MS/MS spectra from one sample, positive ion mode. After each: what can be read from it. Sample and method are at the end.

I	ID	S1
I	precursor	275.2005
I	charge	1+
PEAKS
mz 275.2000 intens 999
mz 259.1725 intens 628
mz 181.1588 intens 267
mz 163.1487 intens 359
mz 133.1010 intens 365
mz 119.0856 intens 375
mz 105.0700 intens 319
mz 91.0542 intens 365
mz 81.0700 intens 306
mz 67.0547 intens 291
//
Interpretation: Composition C18H27O2+; not identified further. Likely class: Fatty Acyls. Estimated probability 1.00. Retention 4.1 min.
Assigned peaks: 275.2000 precursor; 181.1588 C12H21O+; 163.1487 C12H19+; 133.1010 C10H13+; 119.0856 C9H11+; 105.0700 C8H9+; 91.0542 C7H7+; 81.0700 C6H9+; 67.0547 C5H7+

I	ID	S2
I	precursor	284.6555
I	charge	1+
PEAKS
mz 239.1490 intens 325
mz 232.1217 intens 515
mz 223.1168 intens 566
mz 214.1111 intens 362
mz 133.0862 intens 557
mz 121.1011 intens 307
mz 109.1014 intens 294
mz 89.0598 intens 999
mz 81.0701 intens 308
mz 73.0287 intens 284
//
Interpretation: Fragments with one fitting formula: 81.0701 C6H9+, 73.0287 C3H5O2+. Retention 4.1 min.

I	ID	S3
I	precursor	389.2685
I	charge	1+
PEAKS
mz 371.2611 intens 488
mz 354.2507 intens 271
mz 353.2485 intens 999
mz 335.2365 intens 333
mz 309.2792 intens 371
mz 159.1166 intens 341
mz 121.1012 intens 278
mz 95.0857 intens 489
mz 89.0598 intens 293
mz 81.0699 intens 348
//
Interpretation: Composition C24H37O4+; not identified further. A better scan would help confirm this. Estimated probability 0.98. Retention 4.1 min.
Assigned peaks: 371.2611 C24H35O3+; 353.2485 C24H33O2+; 335.2365 C24H31O+; 159.1166 C12H15+; 121.1012 C9H13+; 95.0857 C7H11+; 81.0699 C6H9+

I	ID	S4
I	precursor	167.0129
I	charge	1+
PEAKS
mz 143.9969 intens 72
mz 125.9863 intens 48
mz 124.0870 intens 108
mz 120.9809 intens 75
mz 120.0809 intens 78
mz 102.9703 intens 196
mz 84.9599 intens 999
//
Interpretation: Reads as inorganic or metal-containing ion. Estimated probability 0.80. Retention 4.1 min.

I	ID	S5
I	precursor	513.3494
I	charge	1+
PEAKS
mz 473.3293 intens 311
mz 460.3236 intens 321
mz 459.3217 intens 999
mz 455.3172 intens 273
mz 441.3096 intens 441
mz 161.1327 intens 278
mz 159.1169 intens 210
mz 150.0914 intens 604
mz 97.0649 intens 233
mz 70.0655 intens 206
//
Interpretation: Fragments with one fitting formula: 161.1327 C12H17+, 159.1169 C12H15+, 70.0655 C4H8N+. Often a marker: 70.0655 (proline immonium); isomers are possible. Retention 4.2 min.

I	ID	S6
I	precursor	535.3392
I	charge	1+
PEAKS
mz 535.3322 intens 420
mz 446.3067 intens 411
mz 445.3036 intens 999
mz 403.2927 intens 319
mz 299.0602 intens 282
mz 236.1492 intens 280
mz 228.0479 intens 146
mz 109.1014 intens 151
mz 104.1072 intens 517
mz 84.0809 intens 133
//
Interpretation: Fragments with one fitting formula: 109.1014 C8H13+, 104.1072 C5H14NO+, 84.0809 C5H10N+. Often a marker: 104.1072 (choline); isomers are possible. Retention 4.2 min.

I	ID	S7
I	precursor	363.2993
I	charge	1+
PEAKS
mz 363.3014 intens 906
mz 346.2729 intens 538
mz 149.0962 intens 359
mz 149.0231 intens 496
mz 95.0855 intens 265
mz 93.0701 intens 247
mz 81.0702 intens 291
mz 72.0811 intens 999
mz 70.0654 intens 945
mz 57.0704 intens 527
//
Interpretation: Tentative composition C22H39N2O2+. Estimated probability 0.74. Retention 4.2 min.
Assigned peaks: 363.3014 precursor; 346.2729 C22H36NO2+; 149.0962 C10H13O+; 95.0855 C7H11+; 93.0701 C7H9+; 81.0702 C6H9+; 72.0811 C4H10N+; 70.0654 C4H8N+; 57.0704 C4H9+

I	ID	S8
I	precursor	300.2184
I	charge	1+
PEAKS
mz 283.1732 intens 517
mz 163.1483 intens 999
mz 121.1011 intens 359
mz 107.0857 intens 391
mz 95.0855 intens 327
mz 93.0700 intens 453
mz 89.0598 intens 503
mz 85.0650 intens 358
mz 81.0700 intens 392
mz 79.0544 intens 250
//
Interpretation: Likely formula C16H26O4 ([M+NH4]+, ion C16H30NO4+). A better scan would help confirm this. Estimated probability 0.83. Retention 4.2 min.
Assigned peaks: 163.1483 C12H19+; 121.1011 C9H13+; 107.0857 C8H11+; 95.0855 C7H11+; 93.0700 C7H9+; 85.0650 C5H9O+; 81.0700 C6H9+; 79.0544 C6H7+

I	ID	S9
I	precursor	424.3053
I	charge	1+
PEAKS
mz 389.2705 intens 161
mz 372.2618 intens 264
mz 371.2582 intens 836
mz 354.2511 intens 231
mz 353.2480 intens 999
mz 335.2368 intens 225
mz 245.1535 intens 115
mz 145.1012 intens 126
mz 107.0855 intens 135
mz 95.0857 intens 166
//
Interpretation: Likely formula C24H38O5 ([M+NH4]+, ion C24H42NO5+). A better scan would help confirm this. Estimated probability 0.75. Retention 4.2 min.
Assigned peaks: 389.2705 C24H37O4+; 371.2582 C24H35O3+; 353.2480 C24H33O2+; 335.2368 C24H31O+; 145.1012 C11H13+; 107.0855 C8H11+; 95.0857 C7H11+

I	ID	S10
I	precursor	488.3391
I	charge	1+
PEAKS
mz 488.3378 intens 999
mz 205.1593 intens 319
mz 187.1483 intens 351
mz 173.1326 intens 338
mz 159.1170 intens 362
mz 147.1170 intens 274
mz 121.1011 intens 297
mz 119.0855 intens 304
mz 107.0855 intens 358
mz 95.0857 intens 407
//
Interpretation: Ranked ion formulas (unconfirmed): C26H50NO5S+, score 0.38; C29H46NO5+, score 0.19. Fragments with one fitting formula: 173.1326 C13H17+, 159.1170 C12H15+, 147.1170 C11H15+, 121.1011 C9H13+, 119.0855 C9H11+, 107.0855 C8H11+, 95.0857 C7H11+. Retention 4.2 min.

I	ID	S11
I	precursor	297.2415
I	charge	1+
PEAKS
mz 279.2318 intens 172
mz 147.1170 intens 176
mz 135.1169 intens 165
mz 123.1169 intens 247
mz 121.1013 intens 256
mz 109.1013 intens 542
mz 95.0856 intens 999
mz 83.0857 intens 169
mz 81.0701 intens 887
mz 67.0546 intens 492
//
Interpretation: Tentatively the lipid FA 18:1;O2 (C18H34O4, [M+H-H2O]+). Estimated probability 0.55. Retention 4.2 min.
Assigned peaks: 279.2318 C18H31O2+; 147.1170 C11H15+; 135.1169 C10H15+; 123.1169 C9H15+; 121.1013 C9H13+; 109.1013 C8H13+; 95.0856 C7H11+; 83.0857 C6H11+; 81.0701 C6H9+; 67.0546 C5H7+

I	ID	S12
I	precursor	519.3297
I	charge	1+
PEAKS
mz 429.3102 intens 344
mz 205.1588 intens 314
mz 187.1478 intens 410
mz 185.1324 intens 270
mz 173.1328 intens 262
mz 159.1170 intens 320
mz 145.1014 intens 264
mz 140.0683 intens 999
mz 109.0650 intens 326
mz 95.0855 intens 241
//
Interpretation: Tentative composition C30H47O7+. Estimated probability 0.50. Retention 4.2 min.
Assigned peaks: 205.1588 C14H21O+; 187.1478 C14H19+; 185.1324 C14H17+; 173.1328 C13H17+; 159.1170 C12H15+; 145.1014 C11H13+; 109.0650 C7H9O+; 95.0855 C7H11+

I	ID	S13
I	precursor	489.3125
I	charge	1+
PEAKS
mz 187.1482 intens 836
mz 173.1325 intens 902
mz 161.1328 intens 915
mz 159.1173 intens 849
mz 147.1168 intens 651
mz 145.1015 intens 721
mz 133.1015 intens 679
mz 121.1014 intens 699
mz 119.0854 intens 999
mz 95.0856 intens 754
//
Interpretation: Ranked ion formulas (unconfirmed): C29H46O4P+, score 0.20. Fragments with one fitting formula: 173.1325 C13H17+, 161.1328 C12H17+, 159.1173 C12H15+, 147.1168 C11H15+, 145.1015 C11H13+, 133.1015 C10H13+, 121.1014 C9H13+, 119.0854 C9H11+, 95.0856 C7H11+. Retention 4.2 min.

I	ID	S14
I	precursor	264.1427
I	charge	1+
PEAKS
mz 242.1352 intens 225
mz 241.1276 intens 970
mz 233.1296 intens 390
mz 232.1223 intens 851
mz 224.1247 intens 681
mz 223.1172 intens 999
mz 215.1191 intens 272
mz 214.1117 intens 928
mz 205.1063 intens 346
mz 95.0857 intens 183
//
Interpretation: Fragments with one fitting formula: 95.0857 C7H11+. Retention 4.2 min.

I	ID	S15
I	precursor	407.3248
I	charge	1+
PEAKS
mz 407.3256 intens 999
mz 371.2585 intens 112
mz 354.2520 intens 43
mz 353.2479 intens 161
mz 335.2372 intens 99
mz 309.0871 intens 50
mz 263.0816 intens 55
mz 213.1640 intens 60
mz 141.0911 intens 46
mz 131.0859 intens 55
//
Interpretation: Tentative composition C24H43N2O3+. This ion alone may not settle the call. Estimated probability 0.79. Retention 4.2 min.
Assigned peaks: 407.3256 precursor; 213.1640 C16H21+; 141.0911 C8H13O2+; 131.0859 C10H11+

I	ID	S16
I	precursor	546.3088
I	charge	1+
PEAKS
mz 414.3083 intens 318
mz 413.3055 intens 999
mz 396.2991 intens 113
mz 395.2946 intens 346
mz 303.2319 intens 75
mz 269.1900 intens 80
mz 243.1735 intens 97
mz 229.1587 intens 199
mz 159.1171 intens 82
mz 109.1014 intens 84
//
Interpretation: Tentative composition C27H48NO8S+. Estimated probability 0.77. Retention 4.2 min.
Assigned peaks: 413.3055 C24H45O3S+; 303.2319 C20H31O2+; 269.1900 C19H25O+; 243.1735 C17H23O+; 229.1587 C16H21O+; 159.1171 C12H15+; 109.1014 C8H13+

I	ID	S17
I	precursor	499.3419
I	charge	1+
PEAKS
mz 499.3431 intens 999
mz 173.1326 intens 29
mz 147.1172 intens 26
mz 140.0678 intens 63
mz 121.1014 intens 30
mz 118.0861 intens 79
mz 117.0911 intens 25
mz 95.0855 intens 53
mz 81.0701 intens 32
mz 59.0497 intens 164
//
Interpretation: Tentative composition C31H47O5+. A better scan would help confirm this. Estimated probability 0.74. Retention 4.2 min.
Assigned peaks: 499.3431 precursor; 173.1326 C13H17+; 147.1172 C11H15+; 121.1014 C9H13+; 117.0911 C6H13O2+; 95.0855 C7H11+; 81.0701 C6H9+; 59.0497 C3H7O+

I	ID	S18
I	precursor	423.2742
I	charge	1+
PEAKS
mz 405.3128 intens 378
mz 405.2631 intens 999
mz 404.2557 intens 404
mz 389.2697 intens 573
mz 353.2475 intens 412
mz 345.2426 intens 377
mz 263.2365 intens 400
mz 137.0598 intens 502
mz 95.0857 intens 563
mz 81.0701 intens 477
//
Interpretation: Tentative composition C24H39O6+. This ion alone may not settle the call. Estimated probability 0.84. Retention 4.2 min.
Assigned peaks: 405.2631 C24H37O5+; 345.2426 C22H33O3+; 263.2365 C18H31O+; 137.0598 C8H9O2+; 95.0857 C7H11+; 81.0701 C6H9+

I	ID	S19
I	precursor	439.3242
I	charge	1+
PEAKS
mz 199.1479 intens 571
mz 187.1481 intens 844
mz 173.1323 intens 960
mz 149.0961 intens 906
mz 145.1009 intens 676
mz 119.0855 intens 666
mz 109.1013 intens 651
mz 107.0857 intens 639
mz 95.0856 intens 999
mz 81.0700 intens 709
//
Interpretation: Fragments with one fitting formula: 119.0855 C9H11+, 109.1013 C8H13+, 107.0857 C8H11+, 95.0856 C7H11+, 81.0700 C6H9+. Retention 4.2 min.

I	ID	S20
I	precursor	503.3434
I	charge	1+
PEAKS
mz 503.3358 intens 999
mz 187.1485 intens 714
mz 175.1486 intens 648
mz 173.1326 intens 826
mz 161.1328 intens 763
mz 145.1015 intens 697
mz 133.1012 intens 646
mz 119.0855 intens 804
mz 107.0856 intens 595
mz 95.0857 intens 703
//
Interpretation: Fragments with one fitting formula: 173.1326 C13H17+, 161.1328 C12H17+, 145.1015 C11H13+, 133.1012 C10H13+, 119.0855 C9H11+, 107.0856 C8H11+, 95.0857 C7H11+. Retention 4.3 min.

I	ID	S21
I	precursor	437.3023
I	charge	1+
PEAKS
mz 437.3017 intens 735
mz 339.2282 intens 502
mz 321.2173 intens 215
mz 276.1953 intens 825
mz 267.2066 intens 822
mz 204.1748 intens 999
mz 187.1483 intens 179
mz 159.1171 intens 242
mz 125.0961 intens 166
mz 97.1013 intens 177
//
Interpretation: Tentative composition C24H41N2O5+. Estimated probability 0.64. Retention 4.3 min.
Assigned peaks: 437.3017 precursor; 339.2282 C18H31N2O4+; 321.2173 C18H29N2O3+; 276.1953 C17H26NO2+; 267.2066 C15H27N2O2+; 204.1748 C14H22N+; 187.1483 C14H19+; 159.1171 C12H15+; 125.0961 C8H13O+; 97.1013 C7H13+

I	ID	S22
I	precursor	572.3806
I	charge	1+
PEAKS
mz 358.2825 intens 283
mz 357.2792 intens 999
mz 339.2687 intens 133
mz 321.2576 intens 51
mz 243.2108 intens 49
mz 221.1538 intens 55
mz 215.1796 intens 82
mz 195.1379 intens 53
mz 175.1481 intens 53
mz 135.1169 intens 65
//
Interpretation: Composition C30H54NO9+; not identified further. Much of the strong signal is not assigned to this ion. Retention 4.3 min.

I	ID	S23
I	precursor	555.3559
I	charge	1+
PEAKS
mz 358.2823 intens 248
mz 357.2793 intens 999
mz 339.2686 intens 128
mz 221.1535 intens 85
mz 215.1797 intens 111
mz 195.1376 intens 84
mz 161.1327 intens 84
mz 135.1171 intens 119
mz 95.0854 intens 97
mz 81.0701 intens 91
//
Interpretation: Tentatively CC(CCC(=O)O)C1CCC2C3CCC4CC(OC5OC(CO)C(O)C(O)C5O)CCC4(C)C3CC(O)C12C or a related isomer (C30H50O9, [M+H]+). Likely class: Steroids and steroid derivatives. Estimated probability 0.51. Retention 4.3 min.
Assigned peaks: 357.2793 C24H37O2+; 221.1535 C14H21O2+; 215.1797 C16H23+; 195.1376 C12H19O2+; 161.1327 C12H17+; 135.1171 C10H15+; 95.0854 C7H11+; 81.0701 C6H9+
Ranked candidates for C30H50O9 [M+H]+: CC(CCC(=O)O)C1CCC2C3CC(OC4OC(CO)C(O)C(O)C4O)C4CC(O)CCC4(C)C3CCC12C, p=0.15; CC(CCC(=O)O)C1CCC2C3CCC4CC(OC5OC(CO)C(O)C(O)C5O)CCC4(C)C3CC(O)C12C, p=0.09; chenodeoxycholic acid-3-O-glucoside, CC(CCC(=O)O)C1CCC2C3C(O)CC4CC(OC5OC(CO)C(O)C(O)C5O)CCC4(C)C3CCC12C, p=0.06; other, p=0.70

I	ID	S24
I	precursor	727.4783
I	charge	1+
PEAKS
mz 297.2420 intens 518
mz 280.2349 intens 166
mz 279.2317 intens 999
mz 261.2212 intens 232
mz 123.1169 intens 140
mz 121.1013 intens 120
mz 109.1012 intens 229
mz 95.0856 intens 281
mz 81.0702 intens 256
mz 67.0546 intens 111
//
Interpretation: Ranked ion formulas (unconfirmed): C43H67O9+, score 0.16. Fragments with one fitting formula: 123.1169 C9H15+, 121.1013 C9H13+, 109.1012 C8H13+, 95.0856 C7H11+, 81.0702 C6H9+, 67.0546 C5H7+. Retention 4.3 min.

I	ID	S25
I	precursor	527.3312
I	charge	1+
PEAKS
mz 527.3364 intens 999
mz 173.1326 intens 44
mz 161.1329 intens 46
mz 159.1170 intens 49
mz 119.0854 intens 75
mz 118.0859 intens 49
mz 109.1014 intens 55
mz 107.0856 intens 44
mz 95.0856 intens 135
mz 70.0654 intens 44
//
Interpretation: Ranked ion formulas (unconfirmed): C27H47N2O8+, score 0.12. Fragments with one fitting formula: 173.1326 C13H17+, 161.1329 C12H17+, 159.1170 C12H15+, 119.0854 C9H11+, 118.0859 C5H12NO2+, 109.1014 C8H13+, 107.0856 C8H11+, 95.0856 C7H11+, 70.0654 C4H8N+. Often a marker: 70.0654 (proline immonium); isomers are possible. Retention 4.3 min.

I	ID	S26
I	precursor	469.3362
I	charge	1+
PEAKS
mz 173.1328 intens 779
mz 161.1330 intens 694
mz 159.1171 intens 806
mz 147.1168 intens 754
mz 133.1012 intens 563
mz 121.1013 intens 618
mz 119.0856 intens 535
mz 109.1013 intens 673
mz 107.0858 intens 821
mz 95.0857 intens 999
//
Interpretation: Ranked ion formulas (unconfirmed): C23H49O9+, score 0.20; C27H49O4S+, score 0.09. Fragments with one fitting formula: 173.1328 C13H17+, 161.1330 C12H17+, 159.1171 C12H15+, 147.1168 C11H15+, 133.1012 C10H13+, 121.1013 C9H13+, 119.0856 C9H11+, 109.1013 C8H13+, 107.0858 C8H11+, 95.0857 C7H11+. Retention 4.3 min.

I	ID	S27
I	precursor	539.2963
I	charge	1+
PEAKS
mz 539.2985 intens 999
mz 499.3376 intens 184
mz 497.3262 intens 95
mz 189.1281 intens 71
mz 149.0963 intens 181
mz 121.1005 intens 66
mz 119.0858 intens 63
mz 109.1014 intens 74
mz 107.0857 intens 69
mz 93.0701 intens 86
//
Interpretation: Tentative composition C30H44NaO7+. This ion alone may not settle the call. Estimated probability 0.56. Retention 4.4 min.
Assigned peaks: 539.2985 precursor; 189.1281 C13H17O+; 149.0963 C10H13O+; 121.1005 C9H13+; 119.0858 C9H11+; 109.1014 C8H13+; 107.0857 C8H11+; 93.0701 C7H9+

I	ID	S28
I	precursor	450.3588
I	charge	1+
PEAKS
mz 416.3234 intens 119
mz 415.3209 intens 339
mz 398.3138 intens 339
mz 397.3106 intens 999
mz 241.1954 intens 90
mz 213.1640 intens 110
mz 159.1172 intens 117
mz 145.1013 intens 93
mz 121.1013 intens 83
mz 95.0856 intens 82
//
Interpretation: Likely formula C27H44O4 ([M+NH4]+, ion C27H48NO4+). Likely class: Steroids and steroid derivatives. Estimated probability 0.90. Retention 4.4 min.
Assigned peaks: 415.3209 C27H43O3+; 397.3106 C27H41O2+; 241.1954 C18H25+; 213.1640 C16H21+; 159.1172 C12H15+; 145.1013 C11H13+; 121.1013 C9H13+; 95.0856 C7H11+
Ranked candidates for C27H44O4 [M+NH4]+: 3beta,7alpha-Dihydroxy-5-cholestenoate, CC(CCCC(C)C1CCC2C3C(O)C=C4CC(O)CCC4(C)C3CCC12C)C(=O)O, p=0.17; CC(CCCC(C)C1CCC2C3=CCC4CC(O)CCC4(C)C3CC(O)C21C)C(=O)O (in silico), p=0.03; other, p=0.80

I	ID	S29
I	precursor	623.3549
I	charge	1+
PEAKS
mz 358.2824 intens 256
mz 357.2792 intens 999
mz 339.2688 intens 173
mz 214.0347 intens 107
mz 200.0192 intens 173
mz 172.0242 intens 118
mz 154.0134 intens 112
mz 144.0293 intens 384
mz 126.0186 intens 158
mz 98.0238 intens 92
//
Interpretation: Fragments with one fitting formula: 154.0134 C6H4NO4+, 126.0186 C5H4NO3+, 98.0238 C4H4NO2+. Retention 4.4 min.

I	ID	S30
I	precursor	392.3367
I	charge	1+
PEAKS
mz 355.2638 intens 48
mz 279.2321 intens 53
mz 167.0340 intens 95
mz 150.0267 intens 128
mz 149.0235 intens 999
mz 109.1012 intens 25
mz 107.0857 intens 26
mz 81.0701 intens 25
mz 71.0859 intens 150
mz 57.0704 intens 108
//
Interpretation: Fragments with one fitting formula: 71.0859 C5H11+, 57.0704 C4H9+. Retention 4.4 min.

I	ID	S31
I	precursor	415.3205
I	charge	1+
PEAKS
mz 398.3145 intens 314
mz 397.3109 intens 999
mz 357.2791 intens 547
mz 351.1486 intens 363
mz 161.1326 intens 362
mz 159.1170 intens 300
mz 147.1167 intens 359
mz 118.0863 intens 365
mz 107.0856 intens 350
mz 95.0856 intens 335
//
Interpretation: Tentatively trihydroxycholestanoic acid, CC(CCCC(C)C1CCC2C3C(O)CC4CC(O)CCC4(C)C3CC(O)C12C)C(=O)O or a related isomer (C27H46O5, [M+H-2H2O]+). Likely class: Steroids and steroid derivatives. Estimated probability 0.50. Retention 4.4 min.
Assigned peaks: 397.3109 C27H41O2+; 357.2791 C24H37O2+; 161.1326 C12H17+; 159.1170 C12H15+; 147.1167 C11H15+; 107.0856 C8H11+; 95.0856 C7H11+

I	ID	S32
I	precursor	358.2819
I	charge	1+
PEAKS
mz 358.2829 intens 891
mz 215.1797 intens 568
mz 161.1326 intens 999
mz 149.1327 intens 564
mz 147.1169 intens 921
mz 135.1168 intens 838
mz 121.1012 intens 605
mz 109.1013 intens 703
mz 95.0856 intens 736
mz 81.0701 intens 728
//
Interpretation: Fragments with one fitting formula: 161.1326 C12H17+, 149.1327 C11H17+, 147.1169 C11H15+, 135.1168 C10H15+, 121.1012 C9H13+, 109.1013 C8H13+, 95.0856 C7H11+, 81.0701 C6H9+. Retention 4.4 min.

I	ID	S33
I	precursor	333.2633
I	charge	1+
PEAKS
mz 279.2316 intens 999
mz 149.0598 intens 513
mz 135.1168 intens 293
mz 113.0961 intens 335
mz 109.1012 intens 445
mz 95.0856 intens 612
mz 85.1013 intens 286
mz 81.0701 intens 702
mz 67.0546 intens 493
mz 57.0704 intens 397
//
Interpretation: Likely formula C18H36O5 ([M+H]+, ion C18H37O5+). Estimated probability 0.97. Retention 4.4 min.
Assigned peaks: 279.2316 C18H31O2+; 135.1168 C10H15+; 113.0961 C7H13O+; 109.1012 C8H13+; 95.0856 C7H11+; 85.1013 C6H13+; 81.0701 C6H9+; 67.0546 C5H7+; 57.0704 C4H9+
Ranked candidates for C18H36O5 [M+H]+: 9,11,12-trihydroxyoctadecanoic acid, CCCCCCC(O)C(O)CC(O)CCCCCCCC(=O)O, p=0.09; 10,11,12-trihydroxyoctadecanoic acid, CCCCCCC(O)C(O)C(O)CCCCCCCCC(=O)O, p=0.06; 9,10,12-trihydroxyoctadecanoic acid, CCCCCCC(O)CC(O)C(O)CCCCCCCC(=O)O, p=0.05; other, p=0.80

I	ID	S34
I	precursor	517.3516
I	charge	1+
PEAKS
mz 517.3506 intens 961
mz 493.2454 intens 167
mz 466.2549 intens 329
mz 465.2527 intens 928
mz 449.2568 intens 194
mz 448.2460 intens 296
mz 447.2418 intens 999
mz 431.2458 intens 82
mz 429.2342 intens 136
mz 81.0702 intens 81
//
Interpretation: Tentative composition C31H49O6+. A better scan would help confirm this. Much of the strong signal is not assigned to this ion. Retention 4.5 min.

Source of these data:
Organism: Mus musculus
Instrument: QExactive
Preparation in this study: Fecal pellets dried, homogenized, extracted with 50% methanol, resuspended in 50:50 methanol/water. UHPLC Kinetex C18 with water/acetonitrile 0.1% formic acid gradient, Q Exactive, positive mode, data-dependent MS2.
Sample metadata: time: 1 week; material: feces; strain: DBA/2J
Title: Mouse Paroxetine administration
MassIVE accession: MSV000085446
